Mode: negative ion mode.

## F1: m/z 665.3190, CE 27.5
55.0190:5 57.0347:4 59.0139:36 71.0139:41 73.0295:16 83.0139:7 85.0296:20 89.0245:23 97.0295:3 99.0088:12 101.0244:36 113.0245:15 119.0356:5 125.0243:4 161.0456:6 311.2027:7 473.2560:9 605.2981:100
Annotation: C34H49O13-; most likely C32H46O11 as [M+CH3COO]-. No structure assigned. (p = 0.78).
Peak formulas, by exact mass: m/z 605.2981 C32H45O11- (C2H4O2 lost) | m/z 473.2560 C27H37O7- | m/z 311.2027 C21H27O2- | m/z 161.0456 C6H9O5- | m/z 125.0243 C6H5O3- | m/z 119.0356 C4H7O4- | m/z 113.0245 C5H5O3- | m/z 101.0244 C4H5O3- | m/z 99.0088 C4H3O3- | m/z 89.0245 C3H5O3- | m/z 85.0296 C4H5O2- | m/z 83.0139 C4H3O2- | m/z 73.0295 C3H5O2- | m/z 71.0139 C3H3O2- | m/z 59.0139 C2H3O2- | m/z 55.0190 C3H3O-

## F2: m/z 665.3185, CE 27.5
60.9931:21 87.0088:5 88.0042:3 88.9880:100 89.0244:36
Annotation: Candidate ion formulas, none certain: C34H49O13- (93% of fragment height); C35H45N4O9- (100% of fragment height). The first would be C34H50O13 as [M-H]-. Under C34H49O13-: main product ions: 89.0244 C3H5O3-, 88.9880 C2HO4-, 87.0088 C3H3O3-, 60.9931 CHO3-. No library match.

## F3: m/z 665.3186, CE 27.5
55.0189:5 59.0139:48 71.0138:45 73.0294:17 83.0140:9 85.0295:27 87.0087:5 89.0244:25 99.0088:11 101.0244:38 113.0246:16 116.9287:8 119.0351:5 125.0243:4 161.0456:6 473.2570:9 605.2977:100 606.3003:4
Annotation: C34H49O13-; most likely C32H46O11 as [M+CH3COO]-. No structure assigned. (p = 0.78).
Peak formulas, by exact mass: m/z 605.2977 C32H45O11- (C2H4O2 lost) | m/z 161.0456 C6H9O5- | m/z 119.0351 C4H7O4- | m/z 113.0246 C5H5O3- | m/z 101.0244 C4H5O3- | m/z 99.0088 C4H3O3- | m/z 89.0244 C3H5O3- | m/z 87.0087 C3H3O3- | m/z 85.0295 C4H5O2- | m/z 83.0140 C4H3O2- | m/z 73.0294 C3H5O2- | m/z 71.0138 C3H3O2- | m/z 59.0139 C2H3O2- | m/z 55.0189 C3H3O-

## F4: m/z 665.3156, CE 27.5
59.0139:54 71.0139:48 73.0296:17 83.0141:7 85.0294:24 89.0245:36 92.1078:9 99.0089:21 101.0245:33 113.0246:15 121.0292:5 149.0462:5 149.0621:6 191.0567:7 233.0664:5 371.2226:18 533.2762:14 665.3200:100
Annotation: By mass alone: 121.0292 C7H5O2-, 113.0246 C5H5O3-, 101.0245 C4H5O3-, 99.0089 C4H3O3-, 89.0245 C3H5O3-, 85.0294 C4H5O2-, 83.0141 C4H3O2-, 73.0296 C3H5O2-, 71.0139 C3H3O2-, 59.0139 C2H3O2-. Commonly read as 113.0246 (hexuronic acid or hexose fragment), 89.0245 (lactate), though other structures fit. Candidate ion formulas, none certain: C34H49O13- (87% of fragment height). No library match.

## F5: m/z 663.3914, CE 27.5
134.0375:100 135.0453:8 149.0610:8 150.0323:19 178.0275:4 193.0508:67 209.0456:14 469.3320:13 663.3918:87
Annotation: C40H55O8-; most likely C40H56O8 as [M-H]-. No structure assigned. (p = 0.86).
Peak formulas, by exact mass: m/z 663.3918 C40H55O8- precursor | m/z 469.3320 C30H45O4- | m/z 209.0456 C10H9O5- | m/z 193.0508 C10H9O4- | m/z 150.0323 C8H6O3-• | m/z 149.0610 C9H9O2- | m/z 135.0453 C8H7O2- | m/z 134.0375 C8H6O2-•

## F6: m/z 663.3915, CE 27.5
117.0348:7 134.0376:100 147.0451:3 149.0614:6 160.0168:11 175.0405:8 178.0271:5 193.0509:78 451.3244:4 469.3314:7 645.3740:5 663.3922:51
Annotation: C40H55O8-; most likely C40H56O8 as [M-H]-. No structure assigned. Class: Prenol lipids. (p = 0.89).
Peak formulas, by exact mass: m/z 663.3922 C40H55O8- precursor | m/z 469.3314 C30H45O4- | m/z 193.0509 C10H9O4- | m/z 175.0405 C10H7O3- | m/z 149.0614 C9H9O2- | m/z 134.0376 C8H6O2-• | m/z 117.0348 C8H5O-

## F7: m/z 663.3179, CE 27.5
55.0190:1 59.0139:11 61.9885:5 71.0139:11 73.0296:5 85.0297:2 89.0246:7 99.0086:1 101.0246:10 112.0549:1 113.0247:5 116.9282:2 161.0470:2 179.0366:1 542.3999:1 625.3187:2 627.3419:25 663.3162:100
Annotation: Mass differences fit HCl to 627.3419. By mass alone: 113.0247 C5H5O3-, 101.0246 C4H5O3-, 99.0086 C4H3O3-, 89.0246 C3H5O3-, 85.0297 C4H5O2-, 73.0296 C3H5O2-, 71.0139 C3H3O2-, 59.0139 C2H3O2-. Commonly read as 113.0247 (hexuronic acid or hexose fragment), 89.0246 (lactate), though other structures fit. No confident formula. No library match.

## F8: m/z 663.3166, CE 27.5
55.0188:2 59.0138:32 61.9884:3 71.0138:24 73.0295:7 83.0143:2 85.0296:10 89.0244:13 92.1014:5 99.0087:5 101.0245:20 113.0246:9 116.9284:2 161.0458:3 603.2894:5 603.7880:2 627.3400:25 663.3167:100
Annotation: Mass differences fit HCl to 627.3400. By mass alone: 161.0458 C6H9O5-, 113.0246 C5H5O3-, 101.0245 C4H5O3-, 99.0087 C4H3O3-, 89.0244 C3H5O3-, 85.0296 C4H5O2-, 83.0143 C4H3O2-, 73.0295 C3H5O2-, 71.0138 C3H3O2-, 59.0138 C2H3O2-, 55.0188 C3H3O-. Commonly read as 113.0246 (hexuronic acid or hexose fragment), 89.0244 (lactate), though other structures fit. No confident formula. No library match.

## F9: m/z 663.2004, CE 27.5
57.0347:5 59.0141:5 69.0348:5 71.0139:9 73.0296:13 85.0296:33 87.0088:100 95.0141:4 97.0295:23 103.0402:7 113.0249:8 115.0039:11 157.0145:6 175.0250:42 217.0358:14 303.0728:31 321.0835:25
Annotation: Best ion formula, uncertain: C24H39O21-. Class: Organooxygen compounds. (p = 0.81).
Peak formulas, by exact mass: m/z 321.0835 C12H17O10- | m/z 303.0728 C12H15O9- | m/z 217.0358 C8H9O7- | m/z 175.0250 C6H7O6- | m/z 157.0145 C6H5O5- | m/z 115.0039 C4H3O4- | m/z 113.0249 C5H5O3- | m/z 103.0402 C4H7O3- | m/z 97.0295 C5H5O2- | m/z 95.0141 C5H3O2- | m/z 87.0088 C3H3O3- | m/z 85.0296 C4H5O2- | m/z 73.0296 C3H5O2- | m/z 71.0139 C3H3O2- | m/z 69.0348 C4H5O- | m/z 59.0141 C2H3O2- | m/z 57.0347 C3H5O-

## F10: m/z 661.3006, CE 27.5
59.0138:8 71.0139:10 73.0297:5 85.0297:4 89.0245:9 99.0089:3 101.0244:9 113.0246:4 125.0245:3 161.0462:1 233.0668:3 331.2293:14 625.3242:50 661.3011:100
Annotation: Best ion formula, uncertain: C32H50ClO12-. (p = 0.51).
Peak formulas, by exact mass: m/z 661.3011 C32H50ClO12- precursor | m/z 625.3242 C32H49O12- (HCl lost) | m/z 233.0668 C9H13O7- | m/z 125.0245 C6H5O3- | m/z 113.0246 C5H5O3- | m/z 101.0244 C4H5O3- | m/z 99.0089 C4H3O3- | m/z 89.0245 C3H5O3- | m/z 85.0297 C4H5O2- | m/z 73.0297 C3H5O2- | m/z 71.0139 C3H3O2- | m/z 59.0138 C2H3O2-

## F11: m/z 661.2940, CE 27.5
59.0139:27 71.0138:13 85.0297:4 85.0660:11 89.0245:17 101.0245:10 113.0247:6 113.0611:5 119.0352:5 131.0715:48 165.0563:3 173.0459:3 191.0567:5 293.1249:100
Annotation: By mass alone: 131.0715 C6H11O3-, 119.0352 C4H7O4-, 113.0247 C5H5O3-, 101.0245 C4H5O3-, 89.0245 C3H5O3-, 85.0660 C5H9O-, 71.0138 C3H3O2-, 59.0139 C2H3O2-. Commonly read as 89.0245 (lactate), though other structures fit. Candidate ion formulas, none certain: C28H45N4O14- (100% of fragment height); C27H49O18- (98% of fragment height). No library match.

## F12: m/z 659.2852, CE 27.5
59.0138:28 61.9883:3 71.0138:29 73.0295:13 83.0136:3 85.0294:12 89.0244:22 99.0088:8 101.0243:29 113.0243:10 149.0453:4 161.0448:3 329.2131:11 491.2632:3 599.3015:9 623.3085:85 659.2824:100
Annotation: Mass differences fit HCl to 623.3085. By mass alone: 113.0243 C5H5O3-, 101.0243 C4H5O3-, 99.0088 C4H3O3-, 89.0244 C3H5O3-, 85.0294 C4H5O2-, 73.0295 C3H5O2-, 71.0138 C3H3O2-, 59.0138 C2H3O2-. Commonly read as 89.0244 (lactate), though other structures fit. No confident formula. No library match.

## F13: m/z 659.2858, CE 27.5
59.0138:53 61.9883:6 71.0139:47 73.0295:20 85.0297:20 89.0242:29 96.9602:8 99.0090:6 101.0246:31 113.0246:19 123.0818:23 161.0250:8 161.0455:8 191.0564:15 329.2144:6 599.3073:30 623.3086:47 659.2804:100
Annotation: Mass differences fit HCl to 623.3086. By mass alone: 161.0455 C6H9O5-, 123.0818 C8H11O-, 113.0246 C5H5O3-, 101.0246 C4H5O3-, 99.0090 C4H3O3-, 89.0242 C3H5O3-, 85.0297 C4H5O2-, 73.0295 C3H5O2-, 71.0139 C3H3O2-, 59.0138 C2H3O2-. Commonly read as 113.0246 (hexuronic acid or hexose fragment), 89.0242 (lactate), though other structures fit. No confident formula. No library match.

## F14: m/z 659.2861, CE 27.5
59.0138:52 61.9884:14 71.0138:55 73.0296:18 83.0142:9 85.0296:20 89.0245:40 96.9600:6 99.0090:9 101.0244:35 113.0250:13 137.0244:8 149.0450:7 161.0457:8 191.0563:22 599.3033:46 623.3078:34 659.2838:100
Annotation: Candidate ion formulas, none certain: C38H43O10- (83% of fragment height); C30H47N2O12S- (90% of fragment height). Under C38H43O10-: peaks explained: 191.0563 C7H11O6-, 161.0457 C6H9O5-, 149.0450 C5H9O5-, 137.0244 C7H5O3-, 113.0250 C5H5O3-, 101.0244 C4H5O3-, 99.0090 C4H3O3-, 89.0245 C3H5O3-, 85.0296 C4H5O2-, 83.0142 C4H3O2-, 73.0296 C3H5O2-, 71.0138 C3H3O2-, 59.0138 C2H3O2-. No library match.

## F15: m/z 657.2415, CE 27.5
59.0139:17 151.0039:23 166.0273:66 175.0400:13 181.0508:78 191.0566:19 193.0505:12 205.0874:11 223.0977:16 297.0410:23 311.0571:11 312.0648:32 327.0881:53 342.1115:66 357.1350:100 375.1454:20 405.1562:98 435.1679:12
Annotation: C30H41O16-; most likely C28H38O14 as [M+CH3COO]-. No structure assigned. (p = 0.79).
Peak formulas, by exact mass: m/z 435.1679 C22H27O9- | m/z 405.1562 C21H25O8- | m/z 375.1454 C20H23O7- | m/z 357.1350 C20H21O6- | m/z 342.1115 C19H18O6-• | m/z 327.0881 C18H15O6- | m/z 312.0648 C17H12O6-• | m/z 311.0571 C17H11O6- | m/z 297.0410 C16H9O6- | m/z 223.0977 C12H15O4- | m/z 205.0874 C12H13O3- | m/z 193.0505 C10H9O4- | m/z 191.0566 C7H11O6- | m/z 181.0508 C9H9O4- | m/z 175.0400 C10H7O3- | m/z 166.0273 C8H6O4-• | m/z 59.0139 C2H3O2-
Possible structures for C28H38O14 [M+CH3COO]- (probability): 8% COc1cc(C2OC(c3cc(OC)c(OC4OC(CO)C(O)C(O)C4O)c(OC)c3)C(CO)C2CO)cc(OC)c1O | 8% COc1cc(C2OCC(C(O)c3cc(OC)c(OC4OC(CO)C(O)C(O)C4O)c(OC)c3)C2CO)cc(OC)c1O (in silico) | 84% not listed

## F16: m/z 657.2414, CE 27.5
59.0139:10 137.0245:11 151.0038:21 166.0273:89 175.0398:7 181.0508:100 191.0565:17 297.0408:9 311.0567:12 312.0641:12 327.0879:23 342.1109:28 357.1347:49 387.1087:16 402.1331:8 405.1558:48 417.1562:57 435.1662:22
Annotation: C30H41O16-; most likely C28H38O14 as [M+CH3COO]-. No structure assigned. (p = 0.77).
Peak formulas, by exact mass: m/z 435.1662 C22H27O9- | m/z 417.1562 C22H25O8- | m/z 405.1558 C21H25O8- | m/z 387.1087 C20H19O8- | m/z 357.1347 C20H21O6- | m/z 342.1109 C19H18O6-• | m/z 327.0879 C18H15O6- | m/z 312.0641 C17H12O6-• | m/z 311.0567 C17H11O6- | m/z 297.0408 C16H9O6- | m/z 191.0565 C7H11O6- | m/z 181.0508 C9H9O4- | m/z 175.0398 C10H7O3- | m/z 166.0273 C8H6O4-• | m/z 137.0245 C7H5O3- | m/z 59.0139 C2H3O2-
Possible structures for C28H38O14 [M+CH3COO]- (probability): 8% COc1cc(C2OC(c3cc(OC)c(OC4OC(CO)C(O)C(O)C4O)c(OC)c3)C(CO)C2CO)cc(OC)c1O | 8% COc1cc(C2OCC(C(O)c3cc(OC)c(OC4OC(CO)C(O)C(O)C4O)c(OC)c3)C2CO)cc(OC)c1O (in silico) | 84% not listed

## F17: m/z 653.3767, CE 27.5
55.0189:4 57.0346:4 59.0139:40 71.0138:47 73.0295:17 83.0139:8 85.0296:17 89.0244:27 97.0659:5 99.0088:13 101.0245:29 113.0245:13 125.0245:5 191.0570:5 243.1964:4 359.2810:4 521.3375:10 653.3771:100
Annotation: Candidate ion formulas, none certain: C31H57O14- (92% of fragment height). Under C31H57O14-: fragment formulas: 359.2810 C20H39O5-, 243.1964 C14H27O3-, 191.0570 C7H11O6-, 125.0245 C6H5O3-, 113.0245 C5H5O3-, 101.0245 C4H5O3-, 99.0088 C4H3O3-, 97.0659 C6H9O-, 89.0244 C3H5O3-, 85.0296 C4H5O2-, 83.0139 C4H3O2-, 73.0295 C3H5O2-, 71.0138 C3H3O2-, 59.0139 C2H3O2-, 57.0346 C3H5O-, 55.0189 C3H3O-. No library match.

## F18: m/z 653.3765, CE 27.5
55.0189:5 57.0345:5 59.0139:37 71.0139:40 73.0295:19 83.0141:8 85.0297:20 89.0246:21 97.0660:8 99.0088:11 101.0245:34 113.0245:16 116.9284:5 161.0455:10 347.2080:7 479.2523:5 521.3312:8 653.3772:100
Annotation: Candidate ion formulas, none certain: C31H57O14- (90% of fragment height). Under C31H57O14-: peaks explained: 347.2080 C17H31O7-, 161.0455 C6H9O5-, 113.0245 C5H5O3-, 101.0245 C4H5O3-, 99.0088 C4H3O3-, 97.0660 C6H9O-, 89.0246 C3H5O3-, 85.0297 C4H5O2-, 83.0141 C4H3O2-, 73.0295 C3H5O2-, 71.0139 C3H3O2-, 59.0139 C2H3O2-, 57.0345 C3H5O-, 55.0189 C3H3O-. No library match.

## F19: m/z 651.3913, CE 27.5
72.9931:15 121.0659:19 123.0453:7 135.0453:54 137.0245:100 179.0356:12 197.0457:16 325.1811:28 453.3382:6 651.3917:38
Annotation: By mass alone: 123.0453 C7H7O2-, 121.0659 C8H9O-, 72.9931 C2HO3-. Candidate ion formulas, none certain: C39H55O8- (88% of fragment height); C40H51N4O4- (85% of fragment height). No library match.

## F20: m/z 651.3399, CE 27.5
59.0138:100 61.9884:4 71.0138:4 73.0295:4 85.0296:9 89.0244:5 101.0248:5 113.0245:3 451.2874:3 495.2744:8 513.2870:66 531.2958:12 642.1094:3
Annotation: Best ion formula, uncertain: C34H51O12-. (p = 0.78).
Peak formulas, by exact mass: m/z 531.2958 C30H43O8- | m/z 513.2870 C30H41O7- | m/z 101.0248 C4H5O3- | m/z 89.0244 C3H5O3- | m/z 85.0296 C4H5O2- | m/z 59.0138 C2H3O2-

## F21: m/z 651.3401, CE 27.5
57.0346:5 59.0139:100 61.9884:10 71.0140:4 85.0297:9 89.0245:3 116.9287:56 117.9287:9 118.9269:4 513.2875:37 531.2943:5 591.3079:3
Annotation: Best ion formula, uncertain: C34H51O12-. (p = 0.78).
Peak formulas, by exact mass: m/z 513.2875 C30H41O7- | m/z 85.0297 C4H5O2- | m/z 59.0139 C2H3O2- | m/z 57.0346 C3H5O-

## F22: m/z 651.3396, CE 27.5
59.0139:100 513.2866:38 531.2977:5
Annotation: Best ion formula, uncertain: C34H51O12-. (p = 0.78).
Peak formulas, by exact mass: m/z 531.2977 C30H43O8- | m/z 513.2866 C30H41O7- | m/z 59.0139 C2H3O2-

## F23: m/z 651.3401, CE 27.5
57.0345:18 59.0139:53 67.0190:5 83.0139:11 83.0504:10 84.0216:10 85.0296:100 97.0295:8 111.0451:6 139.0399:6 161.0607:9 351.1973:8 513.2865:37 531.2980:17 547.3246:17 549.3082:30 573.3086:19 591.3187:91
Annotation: Mass differences fit C2H4O2 to 591.3187. By mass alone: 139.0399 C7H7O3-, 111.0451 C6H7O2-, 97.0295 C5H5O2-, 85.0296 C4H5O2-, 83.0504 C5H7O-, 83.0139 C4H3O2-, 59.0139 C2H3O2-, 57.0345 C3H5O-. Candidate ion formulas, none certain: C34H51O12- (95% of fragment height). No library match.

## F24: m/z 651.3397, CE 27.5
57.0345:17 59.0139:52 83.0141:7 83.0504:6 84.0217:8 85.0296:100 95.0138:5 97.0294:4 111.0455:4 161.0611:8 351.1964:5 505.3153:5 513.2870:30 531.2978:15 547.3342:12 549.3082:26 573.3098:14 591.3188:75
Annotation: Mass differences fit C2H4O2 to 591.3188. By mass alone: 85.0296 C4H5O2-, 83.0504 C5H7O-, 83.0141 C4H3O2-, 59.0139 C2H3O2-, 57.0345 C3H5O-. Candidate ion formulas, none certain: C35H47N4O8- (95% of fragment height). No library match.

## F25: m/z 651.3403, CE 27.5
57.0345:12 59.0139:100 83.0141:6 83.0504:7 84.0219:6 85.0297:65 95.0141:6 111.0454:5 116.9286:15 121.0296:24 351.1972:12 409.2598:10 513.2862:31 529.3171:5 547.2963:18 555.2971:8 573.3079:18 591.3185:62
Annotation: Mass differences fit C2H4O2 to 591.3185. By mass alone: 111.0454 C6H7O2-, 95.0141 C5H3O2-, 85.0297 C4H5O2-, 83.0504 C5H7O-, 83.0141 C4H3O2-, 59.0139 C2H3O2-, 57.0345 C3H5O-. Candidate ion formulas, none certain: C34H51O12- (90% of fragment height). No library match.

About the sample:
Source given for the study: Crataegus pinnatifida
Mass spectrometer: Q Exactive
Dataset: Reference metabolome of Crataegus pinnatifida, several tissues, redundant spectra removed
